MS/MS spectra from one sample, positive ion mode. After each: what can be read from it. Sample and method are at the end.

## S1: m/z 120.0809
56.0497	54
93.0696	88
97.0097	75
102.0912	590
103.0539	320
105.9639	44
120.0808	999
Ion formula C8H10N+; adduct and structure open. A better scan would help confirm this. Eluted at 3.2 min.

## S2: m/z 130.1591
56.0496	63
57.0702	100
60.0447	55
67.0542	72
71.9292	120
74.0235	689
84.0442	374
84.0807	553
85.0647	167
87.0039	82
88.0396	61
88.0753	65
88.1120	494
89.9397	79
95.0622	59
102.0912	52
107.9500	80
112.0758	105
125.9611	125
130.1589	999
Ion formula probably C8H20N+. Eluted at 3.2 min.

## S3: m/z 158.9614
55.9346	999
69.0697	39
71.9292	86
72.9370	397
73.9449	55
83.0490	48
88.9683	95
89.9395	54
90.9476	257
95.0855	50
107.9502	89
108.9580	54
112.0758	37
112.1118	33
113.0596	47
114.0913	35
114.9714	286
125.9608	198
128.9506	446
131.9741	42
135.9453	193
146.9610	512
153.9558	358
Likely inorganic or metal-containing ion. Estimated probability 0.80. Eluted at 3.2 min.

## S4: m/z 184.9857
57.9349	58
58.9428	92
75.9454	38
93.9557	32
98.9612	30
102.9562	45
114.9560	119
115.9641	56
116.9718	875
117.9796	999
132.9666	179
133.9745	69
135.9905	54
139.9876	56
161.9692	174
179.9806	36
Likely inorganic or metal-containing ion. Estimated probability 0.80. Eluted at 3.2 min.

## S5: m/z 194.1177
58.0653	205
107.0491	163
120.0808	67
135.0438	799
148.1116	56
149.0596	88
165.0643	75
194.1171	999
Tentatively (4-carboxyphenyl)methyl-trimethylazanium, C[N+](C)(C)Cc1ccc(C(=O)O)cc1 (C11H16NO2, [M]+). Estimated probability 0.56. Eluted at 3.2 min.
Candidates for C11H16NO2 [M]+, with the chance of each: (4-carboxyphenyl)methyl-trimethylazanium, C[N+](C)(C)Cc1ccc(C(=O)O)cc1 0.56; (3-carboxyphenyl)methyl-trimethylazanium, C[N+](C)(C)Cc1cccc(C(=O)O)c1 0.06; other 0.38
Peak assignments: 58.0653 C3H8N+; 107.0491 C7H7O+ loss of C4H9NO; 120.0808 C8H10N+ loss of C3H6O2; 135.0438 C8H7O2+ loss of C3H9N; 148.1116 C10H14N+ loss of CH2O2; 149.0596 C9H9O2+ loss of C2H7N; 194.1171 C11H16NO2+ (precursor)

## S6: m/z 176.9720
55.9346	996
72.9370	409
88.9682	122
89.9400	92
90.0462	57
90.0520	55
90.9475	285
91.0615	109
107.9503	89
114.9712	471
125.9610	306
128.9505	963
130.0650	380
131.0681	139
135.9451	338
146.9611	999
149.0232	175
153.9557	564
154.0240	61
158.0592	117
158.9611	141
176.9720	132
Likely inorganic or metal-containing ion. Estimated probability 0.80. Eluted at 3.2 min.

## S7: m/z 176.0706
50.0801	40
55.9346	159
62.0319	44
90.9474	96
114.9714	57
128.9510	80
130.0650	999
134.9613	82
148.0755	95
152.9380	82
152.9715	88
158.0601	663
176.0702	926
Ion C10H10NO2+, likely [M+H]+ of C10H9NO2; structure open. A better scan would help confirm this. Estimated probability 0.76. Eluted at 3.2 min.
Peak assignments: 130.0650 C9H8N+ loss of CH2O2; 148.0755 C9H10NO+ loss of CO; 158.0601 C10H8NO+ loss of H2O; 176.0702 C10H10NO2+ (precursor)

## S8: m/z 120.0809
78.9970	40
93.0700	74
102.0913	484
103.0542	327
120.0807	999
Ion formula C8H10N+; adduct and structure open. Eluted at 3.2 min.

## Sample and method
Species: Mus musculus
MS platform: Q Exactive
Preparation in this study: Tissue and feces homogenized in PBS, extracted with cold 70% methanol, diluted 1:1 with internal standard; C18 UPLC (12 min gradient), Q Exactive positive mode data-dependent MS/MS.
Genotype: wild type
Extract: 70% methanol
Material: kidney
Project: BAAT knockout mouse metabolome
